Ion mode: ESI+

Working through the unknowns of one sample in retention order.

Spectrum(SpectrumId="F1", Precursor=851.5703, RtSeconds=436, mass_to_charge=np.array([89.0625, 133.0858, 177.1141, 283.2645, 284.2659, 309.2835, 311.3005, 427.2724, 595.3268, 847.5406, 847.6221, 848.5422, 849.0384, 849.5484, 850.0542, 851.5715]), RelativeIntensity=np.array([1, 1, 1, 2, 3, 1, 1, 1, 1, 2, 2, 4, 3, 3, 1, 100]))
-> Best ion formula, uncertain: C42H84NaO15+. Another ion of the same compound would help confirm this.

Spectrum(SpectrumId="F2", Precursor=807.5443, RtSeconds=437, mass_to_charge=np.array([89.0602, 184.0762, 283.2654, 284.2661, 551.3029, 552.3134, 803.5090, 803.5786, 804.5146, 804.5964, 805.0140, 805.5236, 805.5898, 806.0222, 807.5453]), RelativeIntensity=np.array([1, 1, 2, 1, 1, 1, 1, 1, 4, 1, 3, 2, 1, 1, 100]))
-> Best ion formula, uncertain: C40H80NaO14+. Another ion of the same compound would help confirm this.

Spectrum(SpectrumId="F3", Precursor=675.4661, RtSeconds=440, mass_to_charge=np.array([283.2652, 309.2793, 419.2250, 675.4656]), RelativeIntensity=np.array([1, 1, 1, 100]), annotation=["", "C20H37O2+", "C18H36NaO9+", "precursor"])
-> C34H68NaO11+; most likely C34H68O11 as [M+Na]+. No structure assigned. A better scan would help confirm this. (p = 0.73).
Candidates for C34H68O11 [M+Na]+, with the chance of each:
CCCCCCCCCCCCCCCC(=O)OCCOCCOCCOCCOCCOCCOCCOCCOCCO: 0.35
not listed: 0.65
